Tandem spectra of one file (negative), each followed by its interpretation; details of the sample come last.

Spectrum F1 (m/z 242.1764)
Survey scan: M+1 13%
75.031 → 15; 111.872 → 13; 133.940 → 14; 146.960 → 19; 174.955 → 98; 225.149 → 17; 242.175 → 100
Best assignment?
Ion formula probably C13H24NO3-. A better scan would help confirm this. Much of the strong signal is not assigned to this ion. Observed at 21.1 min. CE 25.

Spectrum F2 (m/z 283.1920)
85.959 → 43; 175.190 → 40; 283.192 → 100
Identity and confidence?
Ion formula probably C16H27O4-. A better scan would help confirm this. The spectrum may be mixed. Observed at 21.1 min. CE 25.

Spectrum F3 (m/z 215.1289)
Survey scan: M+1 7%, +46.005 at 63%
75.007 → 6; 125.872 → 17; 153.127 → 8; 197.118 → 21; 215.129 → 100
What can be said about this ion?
C11H19O4-; most likely C11H20O4 as [M-H]-. No structure assigned. Observed at 21.2 min. CE 25.

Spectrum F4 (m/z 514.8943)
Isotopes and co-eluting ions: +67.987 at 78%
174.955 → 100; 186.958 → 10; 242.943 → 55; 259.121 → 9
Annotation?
Likely inorganic or metal-containing ion. Observed at 21.1 min. CE 25.

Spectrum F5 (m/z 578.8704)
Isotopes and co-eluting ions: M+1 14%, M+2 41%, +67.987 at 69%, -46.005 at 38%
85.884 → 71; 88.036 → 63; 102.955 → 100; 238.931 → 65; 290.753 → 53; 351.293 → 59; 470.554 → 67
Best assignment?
Likely inorganic or metal-containing ion. Observed at 21.0 min. CE 25.

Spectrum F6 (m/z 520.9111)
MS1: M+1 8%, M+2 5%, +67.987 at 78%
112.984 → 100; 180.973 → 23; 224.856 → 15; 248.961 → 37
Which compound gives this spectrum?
Likely inorganic or metal-containing ion. Observed at 21.1 min. CE 25.

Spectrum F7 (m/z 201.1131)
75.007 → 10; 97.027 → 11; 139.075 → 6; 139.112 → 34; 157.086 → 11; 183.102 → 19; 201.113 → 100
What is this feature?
Tentatively Sebacic acid, O=C(O)CCCCCCCCC(=O)O (C10H18O4, [M-H]-). The spectrum may be mixed. Observed at 21.2 min. CE 25.

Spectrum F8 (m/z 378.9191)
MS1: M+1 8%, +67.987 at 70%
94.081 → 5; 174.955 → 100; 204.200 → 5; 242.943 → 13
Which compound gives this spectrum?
Likely inorganic or metal-containing ion. Observed at 21.1 min. CE 25.

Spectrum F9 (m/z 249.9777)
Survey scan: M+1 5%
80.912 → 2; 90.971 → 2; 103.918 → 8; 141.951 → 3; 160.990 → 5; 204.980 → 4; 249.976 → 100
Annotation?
Likely inorganic or metal-containing ion. A better scan would help confirm this. Observed at 21.1 min. CE 25.

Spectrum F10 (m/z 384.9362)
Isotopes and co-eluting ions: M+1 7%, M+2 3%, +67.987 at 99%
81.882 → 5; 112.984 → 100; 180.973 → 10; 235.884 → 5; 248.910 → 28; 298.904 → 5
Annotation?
Probably not a sample metabolite as such: salt cluster ion, C6O6F9Na2-. Observed at 21.1 min. CE 25.

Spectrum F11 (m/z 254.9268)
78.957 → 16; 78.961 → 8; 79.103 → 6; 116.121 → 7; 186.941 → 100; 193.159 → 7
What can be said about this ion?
Likely inorganic or metal-containing ion. A better scan would help confirm this. The spectrum may be mixed. Observed at 21.1 min. CE 25.

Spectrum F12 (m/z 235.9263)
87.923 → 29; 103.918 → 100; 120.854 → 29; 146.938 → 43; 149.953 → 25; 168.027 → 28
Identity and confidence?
Likely inorganic or metal-containing ion. Observed at 21.1 min. CE 25.

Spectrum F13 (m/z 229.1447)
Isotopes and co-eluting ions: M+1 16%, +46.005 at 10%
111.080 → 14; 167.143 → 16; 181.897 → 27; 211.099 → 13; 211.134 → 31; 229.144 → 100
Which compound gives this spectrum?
C12H21O4-; most likely C12H22O4 as [M-H]-. No structure assigned. Observed at 21.1 min. CE 25.

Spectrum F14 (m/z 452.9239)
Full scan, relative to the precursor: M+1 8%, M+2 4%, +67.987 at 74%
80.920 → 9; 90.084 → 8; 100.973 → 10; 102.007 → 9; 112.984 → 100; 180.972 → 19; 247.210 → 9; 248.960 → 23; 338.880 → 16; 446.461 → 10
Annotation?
Likely inorganic or metal-containing ion. Observed at 21.1 min. CE 25.

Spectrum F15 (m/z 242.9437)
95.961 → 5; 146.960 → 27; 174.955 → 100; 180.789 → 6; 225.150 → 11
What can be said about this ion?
Likely inorganic or metal-containing ion. A better scan would help confirm this. The spectrum may be mixed. Observed at 21.1 min. CE 25.

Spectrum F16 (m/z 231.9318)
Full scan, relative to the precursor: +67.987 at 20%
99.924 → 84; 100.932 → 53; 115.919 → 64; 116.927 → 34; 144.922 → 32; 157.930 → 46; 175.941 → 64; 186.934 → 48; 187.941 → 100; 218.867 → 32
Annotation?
Likely inorganic or metal-containing ion. Observed at 21.1 min. CE 25.

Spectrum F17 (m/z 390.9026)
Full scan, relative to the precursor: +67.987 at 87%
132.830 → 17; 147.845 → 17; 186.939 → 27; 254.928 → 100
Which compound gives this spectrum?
Likely inorganic or metal-containing ion. Observed at 21.1 min. CE 25.

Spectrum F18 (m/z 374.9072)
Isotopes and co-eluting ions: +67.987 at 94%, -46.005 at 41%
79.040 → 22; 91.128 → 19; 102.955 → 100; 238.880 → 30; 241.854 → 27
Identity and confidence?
Likely inorganic or metal-containing ion. Observed at 21.1 min. CE 25.

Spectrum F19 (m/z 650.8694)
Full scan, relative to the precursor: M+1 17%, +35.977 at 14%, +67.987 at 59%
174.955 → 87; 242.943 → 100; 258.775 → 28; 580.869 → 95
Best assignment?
Likely inorganic or metal-containing ion. Observed at 21.1 min. CE 25.

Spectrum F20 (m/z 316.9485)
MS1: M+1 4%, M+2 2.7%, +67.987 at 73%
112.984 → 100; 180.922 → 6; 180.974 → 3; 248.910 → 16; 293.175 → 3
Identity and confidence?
Likely inorganic or metal-containing ion. Observed at 21.1 min. CE 25.

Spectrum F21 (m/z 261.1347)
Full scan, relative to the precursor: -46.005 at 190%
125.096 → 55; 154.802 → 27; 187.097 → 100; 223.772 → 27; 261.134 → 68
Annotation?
Ion formula probably C12H21O6-. Observed at 21.1 min. CE 25.

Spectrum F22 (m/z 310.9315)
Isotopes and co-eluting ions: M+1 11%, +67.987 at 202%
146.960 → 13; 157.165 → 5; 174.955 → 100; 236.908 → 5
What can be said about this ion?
Likely inorganic or metal-containing ion. Observed at 21.1 min. CE 25.

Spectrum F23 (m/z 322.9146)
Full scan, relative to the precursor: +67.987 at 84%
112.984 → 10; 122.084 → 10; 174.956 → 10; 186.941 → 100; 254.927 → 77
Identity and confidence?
Probably not a sample metabolite as such: salt cluster ion, C2H6O7F3Na2K2-. Observed at 21.1 min. CE 25.

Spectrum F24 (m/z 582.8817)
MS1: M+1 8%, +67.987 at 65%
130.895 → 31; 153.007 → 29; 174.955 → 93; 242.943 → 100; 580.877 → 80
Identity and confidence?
Likely inorganic or metal-containing ion. Observed at 21.1 min. CE 25.

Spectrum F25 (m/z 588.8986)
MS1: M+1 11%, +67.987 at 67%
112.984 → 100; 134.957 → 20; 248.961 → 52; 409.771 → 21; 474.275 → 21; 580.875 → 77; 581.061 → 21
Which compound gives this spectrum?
Likely inorganic or metal-containing ion. Observed at 21.1 min. CE 25.

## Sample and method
Sample origin: Homo sapiens
MS platform: Thermo Q Exactive Orbitrap
Sample: blank or medium control
Extract: methanol-chloroform lipid extraction
Medium: DMEM with 10% fetal bovine serum
Genotype: control shRNA (shNC)
Strain: RCC4
Method: negative ion mode
Material: renal cancer cells
Title: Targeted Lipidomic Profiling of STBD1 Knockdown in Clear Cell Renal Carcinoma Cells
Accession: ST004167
